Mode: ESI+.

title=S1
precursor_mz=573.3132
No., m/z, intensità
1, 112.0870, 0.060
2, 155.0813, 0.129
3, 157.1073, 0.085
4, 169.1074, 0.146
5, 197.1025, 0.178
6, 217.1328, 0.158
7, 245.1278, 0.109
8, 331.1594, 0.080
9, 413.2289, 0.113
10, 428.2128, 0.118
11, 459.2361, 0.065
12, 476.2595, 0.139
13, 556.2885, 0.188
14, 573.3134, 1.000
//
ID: Tentatively NC(N)=NCCCC(N)C(=O)NCC(=O)N1CCCC1C(=O)NC(Cc1ccccc1)C(=O)N1CCCC1C(=O)O or a related isomer (C27H40N8O6, [M+H]+). Likely class: Polypeptides. Confidence 0.51. Eluted at 243 s.
Possible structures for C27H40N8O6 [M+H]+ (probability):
NC(N)=NCCCC(N)C(=O)NCC(=O)N1CCCC1C(=O)NC(Cc1ccccc1)C(=O)N1CCCC1C(=O)O (11%)
none of these (89%)
Peak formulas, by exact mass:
112.0870 C5H10N3+
155.0813 C7H11N2O2+
157.1073 C6H13N4O+
169.1074 C7H13N4O+
217.1328 C13H17N2O+
245.1278 C14H17N2O2+
476.2595 C22H34N7O5+ (C5H7NO lost)
556.2885 C27H38N7O6+ (NH3 lost)
573.3134 precursor

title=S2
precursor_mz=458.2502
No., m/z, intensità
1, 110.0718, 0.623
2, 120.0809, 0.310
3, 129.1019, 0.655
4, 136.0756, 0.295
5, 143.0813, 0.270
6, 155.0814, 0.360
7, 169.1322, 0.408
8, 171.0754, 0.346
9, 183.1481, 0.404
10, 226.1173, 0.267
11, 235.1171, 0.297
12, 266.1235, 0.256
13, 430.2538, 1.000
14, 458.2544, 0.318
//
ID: Neutral losses: CO to 430.2538. Low-mass fragments fit 171.0754 C7H11N2O3+, 136.0756 C8H10NO+, 120.0809 C8H10N+. Possible markers: 136.0756 (tyrosine immonium), 120.0809 (phenylalanine immonium). Eluted at 243 s.

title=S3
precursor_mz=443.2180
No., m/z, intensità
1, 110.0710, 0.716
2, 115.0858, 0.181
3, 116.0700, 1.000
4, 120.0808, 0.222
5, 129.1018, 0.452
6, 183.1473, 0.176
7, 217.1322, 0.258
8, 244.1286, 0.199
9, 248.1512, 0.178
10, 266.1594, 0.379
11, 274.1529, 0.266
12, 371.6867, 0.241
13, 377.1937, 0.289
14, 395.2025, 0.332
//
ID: Low-mass fragments fit 120.0808 C8H10N+, 116.0700 C5H10NO2+, 115.0858 C5H11N2O+. Possible markers: 120.0808 (phenylalanine immonium). Eluted at 245 s.

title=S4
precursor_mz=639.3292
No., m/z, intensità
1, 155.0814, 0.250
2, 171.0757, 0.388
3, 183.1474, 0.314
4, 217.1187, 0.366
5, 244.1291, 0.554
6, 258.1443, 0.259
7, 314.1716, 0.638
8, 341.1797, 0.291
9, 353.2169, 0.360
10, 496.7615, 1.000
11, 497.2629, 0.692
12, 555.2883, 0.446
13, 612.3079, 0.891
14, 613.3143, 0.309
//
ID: Low-mass fragments fit 171.0757 C7H11N2O3+. Eluted at 245 s.

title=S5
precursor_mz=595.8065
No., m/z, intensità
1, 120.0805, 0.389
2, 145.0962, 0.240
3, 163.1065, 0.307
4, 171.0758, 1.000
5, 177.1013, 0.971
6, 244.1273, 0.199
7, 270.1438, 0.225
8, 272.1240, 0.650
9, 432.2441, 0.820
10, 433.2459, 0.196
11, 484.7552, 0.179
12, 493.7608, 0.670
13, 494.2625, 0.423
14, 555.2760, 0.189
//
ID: Low-mass fragments fit 171.0758 C7H11N2O3+, 163.1065 C6H15N2O3+, 145.0962 C6H13N2O2+, 120.0805 C8H10N+. Possible markers: 120.0805 (phenylalanine immonium). Eluted at 246 s.

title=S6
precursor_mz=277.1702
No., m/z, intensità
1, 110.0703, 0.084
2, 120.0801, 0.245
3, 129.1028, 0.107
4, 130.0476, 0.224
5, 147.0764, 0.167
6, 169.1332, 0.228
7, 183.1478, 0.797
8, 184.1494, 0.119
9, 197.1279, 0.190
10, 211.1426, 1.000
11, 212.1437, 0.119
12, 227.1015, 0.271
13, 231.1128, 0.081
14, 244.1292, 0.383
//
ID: Low-mass fragments fit 129.1028 C6H13N2O+, 120.0801 C8H10N+. Possible markers: 120.0801 (phenylalanine immonium). Eluted at 246 s.

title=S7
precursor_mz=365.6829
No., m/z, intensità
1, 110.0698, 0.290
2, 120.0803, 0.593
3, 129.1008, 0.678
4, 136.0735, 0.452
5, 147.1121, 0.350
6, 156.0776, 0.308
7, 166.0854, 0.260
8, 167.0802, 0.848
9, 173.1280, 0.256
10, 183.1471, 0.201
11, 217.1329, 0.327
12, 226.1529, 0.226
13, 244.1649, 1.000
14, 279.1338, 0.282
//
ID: Low-mass fragments fit 147.1121 C6H15N2O2+, 120.0803 C8H10N+. Possible markers: 120.0803 (phenylalanine immonium). Eluted at 248 s.

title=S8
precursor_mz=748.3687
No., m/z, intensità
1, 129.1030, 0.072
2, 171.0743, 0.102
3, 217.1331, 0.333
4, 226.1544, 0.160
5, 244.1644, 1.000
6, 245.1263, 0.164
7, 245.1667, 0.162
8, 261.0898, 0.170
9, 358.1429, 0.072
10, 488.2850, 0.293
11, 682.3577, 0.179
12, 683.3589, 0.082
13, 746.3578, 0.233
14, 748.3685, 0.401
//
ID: Likely CSCCC(NC(=O)C(N)CCC(=O)O)C(=O)N1CCCC1C(=O)NC(Cc1ccccc1)C(=O)N1CCCC1C(=O)NC(CCCCN)C(=O)O or a close isomer (C35H53N7O9S, [M+H]+). Likely class: Polypeptides. Confidence 0.75. Eluted at 250 s.
Possible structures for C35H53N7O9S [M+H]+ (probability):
CSCCC(NC(=O)C(N)CCC(=O)O)C(=O)N1CCCC1C(=O)NC(Cc1ccccc1)C(=O)N1CCCC1C(=O)NC(CCCCN)C(=O)O (75%)
none of these (25%)
Peak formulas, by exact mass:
171.0743 C5H9N5O2+•
217.1331 C13H17N2O+
226.1544 C11H20N3O2+
244.1644 C11H22N3O3+
748.3685 precursor

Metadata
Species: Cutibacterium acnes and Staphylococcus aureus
Instrument: maXis
Study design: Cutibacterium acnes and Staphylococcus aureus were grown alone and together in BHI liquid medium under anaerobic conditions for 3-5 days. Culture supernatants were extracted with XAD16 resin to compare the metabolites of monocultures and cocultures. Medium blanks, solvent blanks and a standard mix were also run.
Material: culture supernatant XAD16 extract
Strain: KPA171202 and JE2
Treatment: coculture
Setting: anaerobic culture
Method: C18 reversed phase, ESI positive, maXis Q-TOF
Medium: BHI liquid medium
Data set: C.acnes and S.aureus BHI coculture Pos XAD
